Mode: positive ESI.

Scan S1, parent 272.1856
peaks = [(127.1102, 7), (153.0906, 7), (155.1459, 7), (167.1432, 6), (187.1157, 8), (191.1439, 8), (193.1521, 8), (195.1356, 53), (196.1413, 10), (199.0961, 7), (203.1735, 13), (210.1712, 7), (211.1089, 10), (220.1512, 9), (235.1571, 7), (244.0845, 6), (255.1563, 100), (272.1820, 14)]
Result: Tentative composition C14H26NO4+. Confidence 0.81. It comes off at 6.0 min.
Assigned peaks: 127.1102 C8H15O+ (loss of C6H11NO3); 153.0906 C9H13O2+ (loss of C5H13NO2); 255.1563 C14H23O4+ (loss of NH3); 272.1820 C14H26NO4+ (precursor)

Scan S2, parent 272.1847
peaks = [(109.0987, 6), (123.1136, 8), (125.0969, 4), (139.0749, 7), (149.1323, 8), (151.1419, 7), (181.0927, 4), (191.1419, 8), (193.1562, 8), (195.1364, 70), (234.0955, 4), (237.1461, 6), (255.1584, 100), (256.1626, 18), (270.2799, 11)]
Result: Tentative composition C14H26NO4+. A better scan would help confirm this. Confidence 0.79. It comes off at 6.0 min.
Assigned peaks: 139.0749 C8H11O2+ (loss of C6H15NO2); 149.1323 C11H17+ (loss of C3H9NO4); 191.1419 C13H19O+ (loss of CH7NO3); 195.1364 C12H19O2+ (loss of C2H7NO2); 237.1461 C14H21O3+ (loss of H2O + NH3); 255.1584 C14H23O4+ (loss of NH3)

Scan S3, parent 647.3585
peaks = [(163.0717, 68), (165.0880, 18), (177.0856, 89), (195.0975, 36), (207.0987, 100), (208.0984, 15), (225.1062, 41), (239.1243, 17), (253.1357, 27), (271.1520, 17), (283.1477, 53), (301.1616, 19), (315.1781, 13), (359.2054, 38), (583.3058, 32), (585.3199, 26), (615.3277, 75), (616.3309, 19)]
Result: Ion C24H47N12O9+, likely [M+H]+ of C24H46N12O9; structure open. A better scan would help confirm this. Confidence 0.80. It comes off at 6.0 min.
Assigned peaks: 163.0717 C6H7N6+; 165.0880 C6H9N6+; 177.0856 C6H13N2O4+; 195.0975 C7H11N6O+; 207.0987 C10H13N3O2+•; 208.0984 C14H12N2+•; 225.1062 C7H17N2O6+; 239.1243 C9H15N6O2+; 271.1520 C14H23O5+; 283.1477 C10H23N2O7+; 615.3277 C23H43N12O8+ (loss of CH4O)
Candidates for C24H46N12O9 [M+H]+, with the chance of each: COCN(COC)c1nc(NCOCNc2nc(N(COC)COC)nc(N(COC)COC)n2)nc(N(COC)COC)n1: 0.40; something else: 0.60

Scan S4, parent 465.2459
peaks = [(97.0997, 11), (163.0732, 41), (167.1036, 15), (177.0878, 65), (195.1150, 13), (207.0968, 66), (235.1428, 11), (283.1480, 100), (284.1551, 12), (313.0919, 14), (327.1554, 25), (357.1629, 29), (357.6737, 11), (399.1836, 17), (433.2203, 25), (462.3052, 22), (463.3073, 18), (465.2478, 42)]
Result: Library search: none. Formula: undetermined. It comes off at 6.0 min.

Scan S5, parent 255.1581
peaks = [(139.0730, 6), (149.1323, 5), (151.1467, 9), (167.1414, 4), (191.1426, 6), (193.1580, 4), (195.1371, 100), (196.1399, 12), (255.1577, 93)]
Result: Ion C14H23O4+, likely [M+H]+ of C14H22O4; structure open. Confidence 0.89. It comes off at 6.0 min.
Assigned peaks: 149.1323 C11H17+ (loss of C3H6O4); 151.1467 C11H19+ (loss of C3H4O4); 167.1414 C11H19O+ (loss of C3H4O3); 191.1426 C13H19O+ (loss of CH2O2 + H2O); 193.1580 C13H21O+ (loss of CH2O3); 195.1371 C12H19O2+ (loss of C2H4O2); 255.1577 C14H23O4+ (precursor)

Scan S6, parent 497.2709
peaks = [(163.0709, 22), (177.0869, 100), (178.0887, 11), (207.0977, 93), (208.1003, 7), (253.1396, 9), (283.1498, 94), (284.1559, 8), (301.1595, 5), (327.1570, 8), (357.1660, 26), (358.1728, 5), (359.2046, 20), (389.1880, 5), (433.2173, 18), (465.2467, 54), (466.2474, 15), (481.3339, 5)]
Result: Tentative composition C22H37N6O7+. The call may need more than this one scan. Confidence 0.60. It comes off at 6.0 min.
Assigned peaks: 177.0869 C7H9N6+; 207.0977 C8H11N6O+; 253.1396 C10H17N6O2+; 283.1498 C11H19N6O3+; 301.1595 C11H21N6O4+ (loss of C11H16O3); 358.1728 C19H24N3O4+ (loss of C3H13N3O3); 433.2173 C20H29N6O5+ (loss of C2H8O2)

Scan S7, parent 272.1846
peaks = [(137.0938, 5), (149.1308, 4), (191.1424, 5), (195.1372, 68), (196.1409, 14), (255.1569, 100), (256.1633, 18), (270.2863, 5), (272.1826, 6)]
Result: Tentative composition C14H26NO4+. A better scan would help confirm this. Confidence 0.79. It comes off at 6.0 min.
Assigned peaks: 149.1308 C11H17+ (loss of C3H9NO4); 191.1424 C13H19O+ (loss of CH7NO3); 195.1372 C12H19O2+ (loss of C2H7NO2); 255.1569 C14H23O4+ (loss of NH3); 272.1826 C14H26NO4+ (precursor)

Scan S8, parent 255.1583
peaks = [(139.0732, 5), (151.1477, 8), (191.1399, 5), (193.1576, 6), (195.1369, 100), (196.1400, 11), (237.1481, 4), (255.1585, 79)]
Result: Composition C14H23O4+; not identified further. A better scan would help confirm this. Confidence 0.92. It comes off at 6.0 min.
Assigned peaks: 151.1477 C11H19+ (loss of C3H4O4); 193.1576 C13H21O+ (loss of CH2O3); 195.1369 C12H19O2+ (loss of C2H4O2); 255.1585 C14H23O4+ (precursor)

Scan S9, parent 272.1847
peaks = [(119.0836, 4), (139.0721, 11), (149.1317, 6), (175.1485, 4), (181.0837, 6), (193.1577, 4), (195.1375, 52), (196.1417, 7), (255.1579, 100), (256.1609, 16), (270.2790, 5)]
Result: Tentative composition C14H26NO4+. A better scan would help confirm this. Confidence 0.79. It comes off at 6.0 min.
Assigned peaks: 149.1317 C11H17+ (loss of C3H9NO4); 193.1577 C13H21O+ (loss of CH5NO3); 195.1375 C12H19O2+ (loss of C2H7NO2); 255.1579 C14H23O4+ (loss of NH3)

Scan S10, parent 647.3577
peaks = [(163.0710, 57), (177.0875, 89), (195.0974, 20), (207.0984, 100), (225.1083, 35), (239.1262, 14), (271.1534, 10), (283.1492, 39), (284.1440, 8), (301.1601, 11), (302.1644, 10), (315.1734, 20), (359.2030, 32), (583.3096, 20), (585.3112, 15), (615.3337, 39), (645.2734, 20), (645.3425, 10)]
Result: Ion C24H47N12O9+, likely [M+H]+ of C24H46N12O9; structure open. A better scan would help confirm this. Confidence 0.79. It comes off at 6.0 min.
Assigned peaks: 177.0875 C7H9N6+; 195.0974 C7H11N6O+; 225.1083 C8H13N6O2+; 239.1262 C13H19O4+; 271.1534 C15H19N4O+; 302.1644 C8H24N5O7+
Candidates for C24H46N12O9 [M+H]+, with the chance of each: COCN(COC)c1nc(NCOCNc2nc(N(COC)COC)nc(N(COC)COC)n2)nc(N(COC)COC)n1: 0.40; something else: 0.60

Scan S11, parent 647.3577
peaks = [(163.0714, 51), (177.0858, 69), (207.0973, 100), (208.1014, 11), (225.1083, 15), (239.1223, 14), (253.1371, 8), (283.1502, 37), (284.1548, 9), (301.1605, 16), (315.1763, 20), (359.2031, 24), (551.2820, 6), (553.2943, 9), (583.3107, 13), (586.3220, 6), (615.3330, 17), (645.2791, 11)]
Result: Ion C24H47N12O9+, likely [M+H]+ of C24H46N12O9; structure open. A better scan would help confirm this. Confidence 0.77. It comes off at 6.0 min.
Assigned peaks: 163.0714 C6H7N6+; 177.0858 C6H13N2O4+; 207.0973 C8H11N6O+; 225.1083 C8H13N6O2+; 239.1223 C8H19N2O6+; 253.1371 C9H21N2O6+; 283.1502 C11H19N6O3+
Candidates for C24H46N12O9 [M+H]+, with the chance of each: COCN(COC)c1nc(NCOCNc2nc(N(COC)COC)nc(N(COC)COC)n2)nc(N(COC)COC)n1: 0.40; something else: 0.60

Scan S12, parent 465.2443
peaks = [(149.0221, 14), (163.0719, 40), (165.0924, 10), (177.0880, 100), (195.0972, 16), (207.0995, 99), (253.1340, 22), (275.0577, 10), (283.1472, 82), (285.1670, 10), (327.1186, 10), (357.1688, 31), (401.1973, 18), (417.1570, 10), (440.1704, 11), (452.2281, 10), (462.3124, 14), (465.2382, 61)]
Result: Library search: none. Formula: undetermined. It comes off at 6.0 min.

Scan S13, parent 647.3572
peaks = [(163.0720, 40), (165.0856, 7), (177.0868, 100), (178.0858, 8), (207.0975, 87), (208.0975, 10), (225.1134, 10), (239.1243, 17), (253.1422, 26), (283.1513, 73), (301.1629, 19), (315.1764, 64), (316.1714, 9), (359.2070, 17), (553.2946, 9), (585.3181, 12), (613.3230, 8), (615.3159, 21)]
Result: Tentative composition C24H47N12O9+. Confidence 0.54. It comes off at 6.0 min.
Assigned peaks: 163.0720 C6H7N6+; 165.0856 C5H13N2O4+; 177.0868 C7H9N6+; 178.0858 C10H12NO2+; 207.0975 C8H11N6O+; 208.0975 C14H12N2+•; 239.1243 C9H15N6O2+; 316.1714 C11H22N7O4+; 585.3181 C22H41N12O7+ (loss of C2H6O2)
Candidates for C24H46N12O9 [M+H]+, with the chance of each: COCN(COC)c1nc(NCOCNc2nc(N(COC)COC)nc(N(COC)COC)n2)nc(N(COC)COC)n1: 0.33; something else: 0.67

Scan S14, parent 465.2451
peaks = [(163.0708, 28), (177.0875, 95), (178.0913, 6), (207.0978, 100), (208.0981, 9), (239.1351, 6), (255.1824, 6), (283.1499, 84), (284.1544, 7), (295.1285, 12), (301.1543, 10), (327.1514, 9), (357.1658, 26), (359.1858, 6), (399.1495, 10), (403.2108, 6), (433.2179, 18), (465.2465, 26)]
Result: Tentative composition C23H38NaO8+. Confidence 0.54. It comes off at 6.1 min.
Assigned peaks: 177.0875 C9H14NaO2+; 207.0978 C10H16NaO3+; 283.1499 C13H24NaO5+ (loss of C10H14O3); 433.2179 C22H34NaO7+ (loss of CH4O); 465.2465 C23H38NaO8+ (precursor)

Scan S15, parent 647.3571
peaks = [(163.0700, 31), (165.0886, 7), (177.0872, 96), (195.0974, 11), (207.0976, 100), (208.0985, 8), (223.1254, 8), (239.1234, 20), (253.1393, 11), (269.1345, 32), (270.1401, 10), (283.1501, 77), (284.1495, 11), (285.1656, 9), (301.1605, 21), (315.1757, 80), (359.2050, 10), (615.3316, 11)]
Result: Tentative composition C24H47N12O9+. Confidence 0.54. It comes off at 6.1 min.
Assigned peaks: 163.0700 C5H11N2O4+; 177.0872 C7H9N6+; 195.0974 C7H11N6O+; 207.0976 C8H11N6O+; 239.1234 C9H15N6O2+; 253.1393 C10H17N6O2+; 269.1345 C10H17N6O3+; 283.1501 C11H19N6O3+; 284.1495 C15H18N5O+; 285.1656 C11H21N6O3+
Candidates for C24H46N12O9 [M+H]+, with the chance of each: COCN(COC)c1nc(NCOCNc2nc(N(COC)COC)nc(N(COC)COC)n2)nc(N(COC)COC)n1: 0.33; something else: 0.67

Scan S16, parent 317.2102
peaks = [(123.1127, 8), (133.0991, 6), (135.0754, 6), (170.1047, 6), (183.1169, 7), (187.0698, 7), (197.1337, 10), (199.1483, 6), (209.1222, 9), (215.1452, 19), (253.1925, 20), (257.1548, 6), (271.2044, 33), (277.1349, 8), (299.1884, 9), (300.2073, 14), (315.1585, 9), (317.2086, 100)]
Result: Composition C20H29O3+; not identified further. It comes off at 6.1 min.

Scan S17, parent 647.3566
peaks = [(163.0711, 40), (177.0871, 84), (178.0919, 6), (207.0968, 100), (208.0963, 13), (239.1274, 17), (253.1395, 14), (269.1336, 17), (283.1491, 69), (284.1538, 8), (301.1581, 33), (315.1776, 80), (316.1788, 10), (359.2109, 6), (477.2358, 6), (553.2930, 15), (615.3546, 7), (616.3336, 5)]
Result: Tentative composition C24H47N12O9+. Confidence 0.54. It comes off at 6.1 min.
Assigned peaks: 177.0871 C7H9N6+; 208.0963 C11H14NO3+; 239.1274 C14H15N4+; 253.1395 C10H17N6O2+; 301.1581 C10H25N2O8+
Candidates for C24H46N12O9 [M+H]+, with the chance of each: COCN(COC)c1nc(NCOCNc2nc(N(COC)COC)nc(N(COC)COC)n2)nc(N(COC)COC)n1: 0.33; something else: 0.67

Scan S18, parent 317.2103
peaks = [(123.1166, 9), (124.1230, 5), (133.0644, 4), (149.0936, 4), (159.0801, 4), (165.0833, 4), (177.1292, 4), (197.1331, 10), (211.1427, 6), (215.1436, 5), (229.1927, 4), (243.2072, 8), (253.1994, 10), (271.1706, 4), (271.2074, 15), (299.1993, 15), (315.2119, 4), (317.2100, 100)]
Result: Ion C20H29O3+, likely [M+H]+ of C20H28O3; structure open. It comes off at 6.1 min.

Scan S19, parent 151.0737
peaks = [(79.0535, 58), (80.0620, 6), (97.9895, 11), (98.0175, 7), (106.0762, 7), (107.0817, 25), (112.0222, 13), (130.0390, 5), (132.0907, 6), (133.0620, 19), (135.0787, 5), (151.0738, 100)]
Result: Ion C9H11O2+, likely [M+H]+ of C9H10O2; structure open. It comes off at 6.1 min.

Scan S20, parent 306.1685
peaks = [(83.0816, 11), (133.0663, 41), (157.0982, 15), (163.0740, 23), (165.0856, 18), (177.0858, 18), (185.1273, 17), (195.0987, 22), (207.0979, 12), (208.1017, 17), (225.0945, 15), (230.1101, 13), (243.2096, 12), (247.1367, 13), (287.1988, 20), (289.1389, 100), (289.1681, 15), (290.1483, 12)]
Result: Tentative composition C17H24NO4+. A better scan would help confirm this. Some main peaks are unassigned, so the spectrum may be mixed. It comes off at 6.1 min.

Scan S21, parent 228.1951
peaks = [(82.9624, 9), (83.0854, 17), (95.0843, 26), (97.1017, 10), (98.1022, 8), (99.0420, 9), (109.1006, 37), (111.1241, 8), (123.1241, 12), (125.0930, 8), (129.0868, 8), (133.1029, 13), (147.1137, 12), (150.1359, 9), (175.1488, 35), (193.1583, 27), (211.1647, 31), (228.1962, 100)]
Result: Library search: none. Formula: undetermined. Neutral losses: H2O + NH3 to 193.1583. By mass alone: 109.1006 C8H13+, 95.0843 C7H11+, 83.0854 C6H11+. It comes off at 6.1 min.

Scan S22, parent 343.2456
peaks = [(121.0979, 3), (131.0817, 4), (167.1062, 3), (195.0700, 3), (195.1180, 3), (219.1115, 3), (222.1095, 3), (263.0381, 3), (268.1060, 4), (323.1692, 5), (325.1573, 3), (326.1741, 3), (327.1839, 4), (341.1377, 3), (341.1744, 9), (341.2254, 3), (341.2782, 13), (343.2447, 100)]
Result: Tentative composition C17H36NaO5+. This ion alone may not settle the call. It comes off at 6.1 min.

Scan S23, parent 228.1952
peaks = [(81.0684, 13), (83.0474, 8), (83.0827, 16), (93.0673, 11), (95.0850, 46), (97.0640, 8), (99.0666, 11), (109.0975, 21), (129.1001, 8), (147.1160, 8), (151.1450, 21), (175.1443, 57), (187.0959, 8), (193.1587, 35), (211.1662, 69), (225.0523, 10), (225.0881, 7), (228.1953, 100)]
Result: Composition C13H26NO2+; not identified further. It comes off at 6.1 min.

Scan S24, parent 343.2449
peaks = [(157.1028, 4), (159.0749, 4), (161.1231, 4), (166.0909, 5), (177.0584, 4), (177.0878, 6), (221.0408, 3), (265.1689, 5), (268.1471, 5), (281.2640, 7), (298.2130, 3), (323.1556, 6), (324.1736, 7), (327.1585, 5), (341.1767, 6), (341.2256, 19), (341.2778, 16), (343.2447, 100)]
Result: Tentative composition C17H36NaO5+. This ion alone may not settle the call. It comes off at 6.1 min.

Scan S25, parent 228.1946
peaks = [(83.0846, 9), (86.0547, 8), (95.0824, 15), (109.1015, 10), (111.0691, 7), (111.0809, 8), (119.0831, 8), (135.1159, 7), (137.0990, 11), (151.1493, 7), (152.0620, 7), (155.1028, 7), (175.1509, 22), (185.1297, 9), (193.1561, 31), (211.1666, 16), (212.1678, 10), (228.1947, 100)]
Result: Tentative composition C13H26NO2+. It comes off at 6.1 min.

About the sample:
Organism listed for the study: Sediment community
Acquired on: maXis
Extract: ethyl acetate
Method: maXis
Material: sediment extract
Dataset: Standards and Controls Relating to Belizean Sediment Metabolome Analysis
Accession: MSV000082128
